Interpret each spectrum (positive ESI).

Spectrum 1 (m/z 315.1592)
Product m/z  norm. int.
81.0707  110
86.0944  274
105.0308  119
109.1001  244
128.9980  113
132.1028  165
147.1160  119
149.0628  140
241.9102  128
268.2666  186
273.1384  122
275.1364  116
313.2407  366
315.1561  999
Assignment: Small ions: 147.1160 C11H15+, 81.0707 C6H9+. Retention time: 9.5 min.

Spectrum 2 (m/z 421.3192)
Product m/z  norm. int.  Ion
57.0687  16
85.1006  18
91.0530  17
109.1007  16
117.0955  15
143.9910  14
182.0816  17
227.2001  999  C14H27O2+ loss of C8H18O5
228.2039  94
229.2065  21
251.0469  115
252.0486  32
403.3185  14
419.2755  283
Assignment: Tentative composition C22H45O7+. A better scan would help confirm this. Estimated probability 0.76. Retention time: 10.0 min.
Chance of each structure for C22H44O7 [M+H]+: CCCCCCCCCCCC(=O)OCCOCCOCCOCCOCCO (27%); something else (73%)

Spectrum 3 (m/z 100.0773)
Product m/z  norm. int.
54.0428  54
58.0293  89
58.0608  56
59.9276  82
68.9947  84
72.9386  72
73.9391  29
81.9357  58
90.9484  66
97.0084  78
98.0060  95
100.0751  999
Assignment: Ion formula C5H10NO+; adduct and structure open. A better scan would help confirm this. Retention time: 9.7 min.

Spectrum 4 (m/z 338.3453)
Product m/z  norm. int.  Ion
69.0692  363  C5H9+
83.0857  240  C6H11+
97.1010  174  C7H13+
100.0757  169  C5H10NO+
111.1174  183  C8H15+
123.1169  197  C9H15+
128.1063  224  C7H14NO+
135.1168  287  C10H15+
149.1328  178  C11H17+ loss of C11H27NO
163.1474  153  C12H19+ loss of C10H25NO
254.2476  160  C16H32NO+ loss of C6H12
303.3036  350  C22H39+ loss of H2O + NH3
321.3165  220
338.3407  999  precursor
Assignment: A weak lead: FA 22:1 amide, C22H43NO, [M+H]+. Estimated probability 0.55. Retention time: 10.6 min.

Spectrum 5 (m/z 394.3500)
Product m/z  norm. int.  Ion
106.0643  44  C7H8N+
134.0961  747  C9H12N+
135.0993  87
149.0220  14
159.1160  9
252.1726  9
281.2159  10
322.2525  79  C23H32N+ loss of C5H12
323.2583  23
324.2616  10
336.2664  11
377.3200  9
392.3309  10
394.3463  999  precursor
Assignment: [M+H]+ of C28H43N; best candidate, uncertain: DODPA, CC(C)(C)CC(C)(C)c1ccc(Nc2ccc(C(C)(C)CC(C)(C)C)cc2)cc1. Estimated probability 0.70. Retention time: 11.5 min.
Chance of each structure for C28H43N [M+H]+: DODPA, CC(C)(C)CC(C)(C)c1ccc(Nc2ccc(C(C)(C)CC(C)(C)C)cc2)cc1 (70%); CCCCCC(C)(C)c1ccc(Nc2ccc(C(C)(C)CCCCC)cc2)cc1 (12%); CCC(C)(C)C(C)(C)c1ccc(Nc2ccc(C(C)(C)C(C)(C)CC)cc2)cc1 (4%); something else (14%)

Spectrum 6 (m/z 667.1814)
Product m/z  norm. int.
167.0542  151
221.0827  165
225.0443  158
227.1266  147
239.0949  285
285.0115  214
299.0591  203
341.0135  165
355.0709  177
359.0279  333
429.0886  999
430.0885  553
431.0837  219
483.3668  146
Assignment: Likely siloxane background ion. Estimated probability 0.95. Retention time: 11.1 min.

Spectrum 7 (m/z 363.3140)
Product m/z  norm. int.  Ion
45.0341  174  C2H5O+
57.0689  136  C4H9+
71.0860  431  C5H11+
85.1010  227  C6H13+
89.0593  999
99.1159  149  C7H15+
105.0708  174
107.0678  159
133.0846  368
151.0936  242
183.0775  494
195.1216  691  C8H19O5+ loss of C12H24
203.0509  146
243.1009  169
Assignment: [M+H]+ of C20H42O5; a weak lead is 3,6,9,12-Tetraoxatetracosan-1-ol, CCCCCCCCCCCCOCCOCCOCCOCCO or something close to it. Estimated probability 0.58. Retention time: 10.5 min.
Chance of each structure for C20H42O5 [M+H]+: 3,6,9,12-Tetraoxatetracosan-1-ol, CCCCCCCCCCCCOCCOCCOCCOCCO (20%); 2-[2-[2-[2-(3-ethyldecoxy)ethoxy]ethoxy]ethoxy]ethanol, CCCCCCCC(CC)CCOCCOCCOCCOCCO (4%); 2-[2-[2-[2-(3-methylundecoxy)ethoxy]ethoxy]ethoxy]ethanol, CCCCCCCCC(C)CCOCCOCCOCCOCCO (4%); 2-[2-[2-(2-dodecan-2-yloxyethoxy)ethoxy]ethoxy]ethanol, CCCCCCCCCCC(C)OCCOCCOCCOCCO (3%); 2-[2-[2-[2-(2-methylundecoxy)ethoxy]ethoxy]ethoxy]ethanol, CCCCCCCCCC(C)COCCOCCOCCOCCO (3%); something else (66%)

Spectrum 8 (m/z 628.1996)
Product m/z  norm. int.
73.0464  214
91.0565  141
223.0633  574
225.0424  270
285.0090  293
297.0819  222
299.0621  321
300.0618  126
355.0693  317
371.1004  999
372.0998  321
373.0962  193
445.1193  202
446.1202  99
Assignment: Likely siloxane background ion. Estimated probability 0.95. Retention time: 10.8 min.

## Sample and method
Mass spectrometer: Xevo G2 Q-Tof
Sample metadata: treatment: alanine; run type: medium control
Title: Stachybotrys at
